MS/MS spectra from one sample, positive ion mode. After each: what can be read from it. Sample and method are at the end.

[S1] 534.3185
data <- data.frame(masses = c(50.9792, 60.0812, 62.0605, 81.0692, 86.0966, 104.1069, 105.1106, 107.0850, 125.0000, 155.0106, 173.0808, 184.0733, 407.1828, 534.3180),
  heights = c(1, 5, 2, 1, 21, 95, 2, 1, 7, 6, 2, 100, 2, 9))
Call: Probably PC 18:2, C26H48NO8P, as [M+H]+. Retention time: 5.1 min.
Peak formulas, by exact mass: 534.3180: precursor; 184.0733: C5H15NO4P+; 155.0106: C3H8O5P+; 125.0000: C2H6O4P+; 104.1069: C5H14NO+; 86.0966: C5H12N+; 60.0812: C3H10N+

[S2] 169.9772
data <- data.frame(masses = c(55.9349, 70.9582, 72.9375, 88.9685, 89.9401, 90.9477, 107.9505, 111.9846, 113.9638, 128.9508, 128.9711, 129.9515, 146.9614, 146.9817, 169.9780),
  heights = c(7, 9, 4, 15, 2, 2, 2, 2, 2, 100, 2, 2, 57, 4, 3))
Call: Likely inorganic or metal-containing ion. Retention time: 4.9 min.

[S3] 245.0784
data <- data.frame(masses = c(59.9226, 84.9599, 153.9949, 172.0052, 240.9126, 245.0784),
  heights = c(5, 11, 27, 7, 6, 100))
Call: Ion formula probably C12H14NaO4+. A better scan would help confirm this. Retention time: 5.0 min.

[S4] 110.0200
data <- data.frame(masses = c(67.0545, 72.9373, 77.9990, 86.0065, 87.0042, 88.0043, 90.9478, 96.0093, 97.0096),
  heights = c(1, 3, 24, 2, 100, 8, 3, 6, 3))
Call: Probably not a sample metabolite as such: magnesium adduct ion, MgC2H4N3O+. A better scan would help confirm this. Retention time: 5.0 min.

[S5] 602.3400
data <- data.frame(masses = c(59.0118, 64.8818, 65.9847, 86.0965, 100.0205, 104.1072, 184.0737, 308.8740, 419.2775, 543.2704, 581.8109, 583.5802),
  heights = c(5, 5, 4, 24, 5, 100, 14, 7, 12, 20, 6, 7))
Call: Ion formula probably C28H54NNaO9P+. Retention time: 4.9 min.
Peak formulas, by exact mass: 543.2704: C25H45NaO9P+ (loss of C3H9N); 419.2775: C23H40NaO5+ (loss of C5H14NO4P); 104.1072: C5H14NO+; 86.0965: C5H12N+

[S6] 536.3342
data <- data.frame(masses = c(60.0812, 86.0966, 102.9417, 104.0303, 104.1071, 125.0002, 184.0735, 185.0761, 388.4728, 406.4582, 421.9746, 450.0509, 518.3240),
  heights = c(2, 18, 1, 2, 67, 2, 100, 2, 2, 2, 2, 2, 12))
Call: Tentatively the lipid LPC 18:2;O (C26H50NO8P, [M+H]+). Retention time: 5.0 min.
Peak formulas, by exact mass: 518.3240: C26H49NO7P+ (loss of H2O); 184.0735: C5H15NO4P+; 104.1071: C5H14NO+; 86.0966: C5H12N+

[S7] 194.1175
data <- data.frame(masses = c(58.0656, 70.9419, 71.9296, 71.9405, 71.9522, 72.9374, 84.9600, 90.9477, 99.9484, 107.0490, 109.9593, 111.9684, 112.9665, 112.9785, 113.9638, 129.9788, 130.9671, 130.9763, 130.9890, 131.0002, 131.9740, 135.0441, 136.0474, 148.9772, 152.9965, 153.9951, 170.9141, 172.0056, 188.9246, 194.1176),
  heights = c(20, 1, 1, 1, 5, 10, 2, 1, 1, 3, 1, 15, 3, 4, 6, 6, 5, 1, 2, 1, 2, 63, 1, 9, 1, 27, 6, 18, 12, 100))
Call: Likely formula C11H15NO2 ([M+H]+, ion C11H16NO2+). Retention time: 5.0 min.

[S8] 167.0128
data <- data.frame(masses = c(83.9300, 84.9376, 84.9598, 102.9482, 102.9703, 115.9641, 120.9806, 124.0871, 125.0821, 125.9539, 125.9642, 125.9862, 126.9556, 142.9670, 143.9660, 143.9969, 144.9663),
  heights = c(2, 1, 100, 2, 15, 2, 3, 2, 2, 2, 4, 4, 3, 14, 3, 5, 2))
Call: Likely inorganic or metal-containing ion. Retention time: 5.1 min.

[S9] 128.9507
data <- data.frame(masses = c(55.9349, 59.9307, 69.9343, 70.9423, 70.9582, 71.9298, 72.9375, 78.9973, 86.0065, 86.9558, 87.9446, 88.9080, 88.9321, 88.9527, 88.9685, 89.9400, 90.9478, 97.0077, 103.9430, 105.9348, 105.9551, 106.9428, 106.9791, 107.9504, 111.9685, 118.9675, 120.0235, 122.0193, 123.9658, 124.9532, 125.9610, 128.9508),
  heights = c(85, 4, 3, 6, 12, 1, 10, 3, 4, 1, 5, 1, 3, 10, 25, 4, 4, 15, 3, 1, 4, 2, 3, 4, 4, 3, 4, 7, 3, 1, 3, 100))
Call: Likely inorganic or metal-containing ion. Retention time: 5.1 min.

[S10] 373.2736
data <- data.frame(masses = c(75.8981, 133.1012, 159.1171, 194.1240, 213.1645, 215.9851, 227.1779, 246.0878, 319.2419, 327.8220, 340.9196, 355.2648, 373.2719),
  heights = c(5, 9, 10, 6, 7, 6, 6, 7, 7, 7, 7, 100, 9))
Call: Likely formula C24H36O3 ([M+H]+, ion C24H37O3+). Likely class: Steroids and steroid derivatives. Retention time: 5.0 min.
Peak formulas, by exact mass: 373.2719: precursor; 355.2648: C24H35O2+ (loss of H2O); 319.2419: C24H31+ (loss of 3 H2O); 213.1645: C16H21+ (loss of C8H16O3); 159.1171: C12H15+; 133.1012: C10H13+

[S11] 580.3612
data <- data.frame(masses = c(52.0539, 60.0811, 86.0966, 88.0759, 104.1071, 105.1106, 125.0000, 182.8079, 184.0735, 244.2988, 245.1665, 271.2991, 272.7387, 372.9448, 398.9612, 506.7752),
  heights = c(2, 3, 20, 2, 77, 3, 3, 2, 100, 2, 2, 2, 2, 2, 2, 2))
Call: Likely formula C28H54NO9P ([M+H]+, ion C28H55NO9P+). Retention time: 4.9 min.
Peak formulas, by exact mass: 184.0735: C5H15NO4P+; 104.1071: C5H14NO+; 86.0966: C5H12N+

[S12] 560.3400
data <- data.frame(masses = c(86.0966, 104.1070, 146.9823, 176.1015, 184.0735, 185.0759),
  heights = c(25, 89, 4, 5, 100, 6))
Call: Fragments with one fitting formula: 104.1070 C5H14NO+, 86.0966 C5H12N+. Retention time: 5.1 min.

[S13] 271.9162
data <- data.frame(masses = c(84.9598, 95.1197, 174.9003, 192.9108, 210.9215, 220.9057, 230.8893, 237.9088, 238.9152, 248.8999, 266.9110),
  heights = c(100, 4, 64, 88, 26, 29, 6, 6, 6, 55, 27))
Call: Likely inorganic or metal-containing ion. Retention time: 5.0 min.

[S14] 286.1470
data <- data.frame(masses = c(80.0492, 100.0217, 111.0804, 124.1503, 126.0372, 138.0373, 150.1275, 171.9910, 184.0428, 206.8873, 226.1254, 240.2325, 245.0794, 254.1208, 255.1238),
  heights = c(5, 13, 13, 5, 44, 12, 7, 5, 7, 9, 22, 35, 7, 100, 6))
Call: Ion formula probably C14H24NO3S+. This ion alone may not settle the call. Retention time: 5.0 min.
Peak formulas, by exact mass: 254.1208: C13H20NO2S+ (loss of CH4O); 226.1254: C12H20NOS+ (loss of C2H4O2); 184.0428: C8H10NO2S+ (loss of C6H14O); 150.1275: C10H16N+ (loss of C4H8O3S); 138.0373: C7H8NS+ (loss of C7H16O3); 126.0372: C6H8NS+ (loss of C8H16O3); 111.0804: C7H11O+ (loss of C7H13NO2S); 100.0217: C4H6NS+ (loss of C10H18O3); 80.0492: C5H6N+

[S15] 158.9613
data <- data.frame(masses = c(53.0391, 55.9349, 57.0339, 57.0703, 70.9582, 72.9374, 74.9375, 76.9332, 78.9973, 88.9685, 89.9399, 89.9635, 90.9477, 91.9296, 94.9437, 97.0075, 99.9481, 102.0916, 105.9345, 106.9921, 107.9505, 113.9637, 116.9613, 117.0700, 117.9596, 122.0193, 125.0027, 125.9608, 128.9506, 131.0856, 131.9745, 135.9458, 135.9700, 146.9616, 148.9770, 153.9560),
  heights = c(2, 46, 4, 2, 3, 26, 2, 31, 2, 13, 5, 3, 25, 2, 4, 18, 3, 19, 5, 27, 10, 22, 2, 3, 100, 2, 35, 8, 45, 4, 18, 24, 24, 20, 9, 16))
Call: Likely inorganic or metal-containing ion. Retention time: 5.1 min.

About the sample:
Species: Mus musculus
Acquired on: Q Exactive
Preparation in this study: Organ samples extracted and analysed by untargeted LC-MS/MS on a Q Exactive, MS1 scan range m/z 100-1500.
Sex: female
Project: ABX 3D Mouse Plates 22-28
Keywords: 3DMouse
MassIVE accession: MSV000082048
